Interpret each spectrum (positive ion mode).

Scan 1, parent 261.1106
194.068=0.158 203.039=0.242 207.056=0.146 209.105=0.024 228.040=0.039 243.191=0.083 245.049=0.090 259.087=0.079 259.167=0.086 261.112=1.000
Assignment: Ion formula probably C13H18NaO4+. This ion alone may not settle the call. RT 5.6 min.

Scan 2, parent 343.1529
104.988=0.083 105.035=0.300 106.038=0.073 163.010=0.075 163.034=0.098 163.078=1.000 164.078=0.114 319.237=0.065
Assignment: Ion formula probably C20H23O5+. A better scan would help confirm this. Some main peaks are unassigned, so the spectrum may be mixed. RT 7.1 min.

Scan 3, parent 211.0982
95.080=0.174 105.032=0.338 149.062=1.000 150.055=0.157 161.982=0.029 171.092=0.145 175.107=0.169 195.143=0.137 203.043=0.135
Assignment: Ion formula probably C11H15O4+. A better scan would help confirm this. Some main peaks are unassigned, so the spectrum may be mixed. RT 5.5 min.

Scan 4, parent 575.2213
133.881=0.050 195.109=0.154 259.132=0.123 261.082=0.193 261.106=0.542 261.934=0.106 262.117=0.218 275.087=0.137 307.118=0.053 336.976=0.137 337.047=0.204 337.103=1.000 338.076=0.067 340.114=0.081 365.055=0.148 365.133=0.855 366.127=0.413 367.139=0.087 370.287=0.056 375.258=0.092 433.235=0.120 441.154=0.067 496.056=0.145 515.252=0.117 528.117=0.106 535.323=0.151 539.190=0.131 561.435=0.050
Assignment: C31H36NaO9+; most likely C31H36O9 as [M+Na]+. No structure assigned. A better scan would help confirm this. (p = 0.73). RT 4.5 min.
Peak assignments: 337.103: C18H18NaO5+; 365.133: C20H22NaO5+

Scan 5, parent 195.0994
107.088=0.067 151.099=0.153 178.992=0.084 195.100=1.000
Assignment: Ion formula probably C11H15O3+. A better scan would help confirm this. RT 5.4 min.

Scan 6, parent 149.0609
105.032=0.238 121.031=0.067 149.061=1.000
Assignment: Ion formula probably C9H9O2+. A better scan would help confirm this. (p = 0.86). RT 6.5 min.
Peak assignments: 105.032: C7H5O+ (loss of C2H4O); 149.061: precursor

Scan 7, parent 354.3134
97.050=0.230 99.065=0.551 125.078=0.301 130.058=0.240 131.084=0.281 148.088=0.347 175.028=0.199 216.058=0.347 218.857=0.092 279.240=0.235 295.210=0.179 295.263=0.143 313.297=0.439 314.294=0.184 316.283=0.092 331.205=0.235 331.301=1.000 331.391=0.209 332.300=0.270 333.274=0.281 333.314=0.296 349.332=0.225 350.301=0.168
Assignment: Ion formula probably C23H41NNa+. This ion alone may not settle the call. Some main peaks are unassigned, so the spectrum may be mixed. RT 6.2 min.

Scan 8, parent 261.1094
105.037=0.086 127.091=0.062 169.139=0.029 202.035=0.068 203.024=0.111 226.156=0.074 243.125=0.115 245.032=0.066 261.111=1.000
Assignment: Composition C13H18NaO4+; not identified further. This ion alone may not settle the call. RT 5.0 min.

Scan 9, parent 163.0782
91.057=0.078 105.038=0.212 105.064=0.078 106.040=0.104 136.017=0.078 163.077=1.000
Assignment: Ion formula probably C7H15O2S+. (p = 0.61). RT 6.1 min.
Peak assignments: 91.057: C4H11S+ (loss of C3H4O2); 105.038: C4H9OS+ (loss of C3H6O); 163.077: precursor

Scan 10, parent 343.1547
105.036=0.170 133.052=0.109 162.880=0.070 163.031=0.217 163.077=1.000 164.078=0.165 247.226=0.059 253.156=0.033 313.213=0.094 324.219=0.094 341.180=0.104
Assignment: [M+H]+ of C20H22O5, probably Di(propylene glycol) dibenzoate, CC(COCC(C)OC(=O)c1ccccc1)OC(=O)c1ccccc1. A better scan would help confirm this. (p = 0.76). RT 7.1 min.
Peak assignments: 163.077: C10H11O2+ (*CC(C)OC(=O)c1ccccc1)
Chance of each structure for C20H22O5 [M+H]+: Di(propylene glycol) dibenzoate, CC(COCC(C)OC(=O)c1ccccc1)OC(=O)c1ccccc1, p=76%; 2-(2-benzoyloxypropoxy)propyl benzoate, CC(COC(=O)c1ccccc1)OCC(C)OC(=O)c1ccccc1, p=4%; other, p=20%

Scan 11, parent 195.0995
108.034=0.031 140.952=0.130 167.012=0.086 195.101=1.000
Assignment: Ion formula probably C11H15O3+. A better scan would help confirm this. RT 5.3 min.

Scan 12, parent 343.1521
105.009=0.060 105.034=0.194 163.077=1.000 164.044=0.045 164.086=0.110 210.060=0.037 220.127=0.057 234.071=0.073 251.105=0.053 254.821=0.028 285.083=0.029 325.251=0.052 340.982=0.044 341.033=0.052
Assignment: [M+H]+ of C20H22O5; probably Di(propylene glycol) dibenzoate, CC(COCC(C)OC(=O)c1ccccc1)OC(=O)c1ccccc1 or a near isomer. A better scan would help confirm this. (p = 0.70). RT 5.4 min.
Peak assignments: 105.034: C7H5O+; 163.077: C10H11O2+; 251.105: C17H15O2+ (loss of C3H8O3)
Chance of each structure for C20H22O5 [M+H]+: Di(propylene glycol) dibenzoate, CC(COCC(C)OC(=O)c1ccccc1)OC(=O)c1ccccc1, p=47%; 2-(2-benzoyloxypropoxy)propyl benzoate, CC(COC(=O)c1ccccc1)OCC(C)OC(=O)c1ccccc1, p=7%; 3-(3-benzoyloxypropoxy)propyl benzoate, O=C(OCCCOCCCOC(=O)c1ccccc1)c1ccccc1, p=6%; other, p=40%

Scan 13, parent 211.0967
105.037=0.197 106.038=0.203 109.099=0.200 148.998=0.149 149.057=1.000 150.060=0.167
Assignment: Composition C11H15O4+; not identified further. A better scan would help confirm this. Some main peaks are unassigned, so the spectrum may be mixed. RT 6.0 min.

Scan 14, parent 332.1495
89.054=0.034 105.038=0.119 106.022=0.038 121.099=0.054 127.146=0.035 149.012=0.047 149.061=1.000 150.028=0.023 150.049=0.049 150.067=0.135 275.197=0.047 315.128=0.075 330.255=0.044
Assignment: Composition C18H22NO5+; not identified further. A better scan would help confirm this. (p = 0.96). RT 6.9 min.
Peak assignments: 121.099: C9H13+; 149.061: C9H9O2+
Chance of each structure for C18H18O5 [M+NH4]+: Diethylene glycol dibenzoate, O=C(OCCOCCOC(=O)c1ccccc1)c1ccccc1, p=30%; other, p=70%

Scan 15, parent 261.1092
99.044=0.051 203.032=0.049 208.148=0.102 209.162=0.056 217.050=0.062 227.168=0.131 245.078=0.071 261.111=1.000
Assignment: Ion formula probably C13H18NaO4+. This ion alone may not settle the call. RT 5.0 min.

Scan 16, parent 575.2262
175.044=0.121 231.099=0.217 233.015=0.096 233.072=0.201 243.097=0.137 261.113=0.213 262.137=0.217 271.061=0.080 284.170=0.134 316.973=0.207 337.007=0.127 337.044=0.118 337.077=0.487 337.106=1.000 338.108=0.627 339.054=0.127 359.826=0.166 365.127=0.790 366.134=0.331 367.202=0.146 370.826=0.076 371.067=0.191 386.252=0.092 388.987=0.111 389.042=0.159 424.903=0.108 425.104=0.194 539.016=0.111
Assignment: C31H36NaO9+; most likely C31H36O9 as [M+Na]+. No structure assigned. A better scan would help confirm this. (p = 0.72). RT 4.4 min.
Peak assignments: 231.099: C12H16NaO3+; 243.097: C13H16NaO3+; 271.061: C15H11O5+; 339.054: C18H11O7+; 365.127: C18H21O8+

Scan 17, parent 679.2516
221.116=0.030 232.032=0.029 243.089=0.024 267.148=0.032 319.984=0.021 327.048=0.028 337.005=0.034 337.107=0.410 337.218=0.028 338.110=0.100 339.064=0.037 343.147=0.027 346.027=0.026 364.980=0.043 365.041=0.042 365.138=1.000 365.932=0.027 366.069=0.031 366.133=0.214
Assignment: [2M+Na]+ of C19H20O5; best candidate, uncertain: 2-(2-benzoyloxyethoxy)ethyl 4-methylbenzoate, Cc1ccc(C(=O)OCCOCCOC(=O)c2ccccc2)cc1. Likely class: Benzene and substituted derivatives. This ion alone may not settle the call. (p = 0.52). RT 5.7 min.

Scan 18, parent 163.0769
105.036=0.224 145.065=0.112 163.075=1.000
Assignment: Composition C10H11O2+; not identified further. A better scan would help confirm this. RT 4.5 min.

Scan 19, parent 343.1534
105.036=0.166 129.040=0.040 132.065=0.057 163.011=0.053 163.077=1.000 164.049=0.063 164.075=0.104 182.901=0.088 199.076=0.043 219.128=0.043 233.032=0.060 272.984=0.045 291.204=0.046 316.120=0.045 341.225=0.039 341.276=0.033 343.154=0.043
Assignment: [M+H]+ of C20H22O5; best candidate, uncertain: Di(propylene glycol) dibenzoate, CC(COCC(C)OC(=O)c1ccccc1)OC(=O)c1ccccc1. A better scan would help confirm this. (p = 0.59). RT 4.8 min.
Peak assignments: 163.077: C10H11O2+; 199.076: C13H11O2+; 343.154: precursor
Chance of each structure for C20H22O5 [M+H]+: Di(propylene glycol) dibenzoate, CC(COCC(C)OC(=O)c1ccccc1)OC(=O)c1ccccc1, p=59%; 2-(2-benzoyloxypropoxy)propyl benzoate, CC(COC(=O)c1ccccc1)OCC(C)OC(=O)c1ccccc1, p=7%; 3-(3-benzoyloxypropoxy)propyl benzoate, O=C(OCCCOCCCOC(=O)c1ccccc1)c1ccccc1, p=5%; other, p=29%

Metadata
Mass spectrometer: maXis
Sample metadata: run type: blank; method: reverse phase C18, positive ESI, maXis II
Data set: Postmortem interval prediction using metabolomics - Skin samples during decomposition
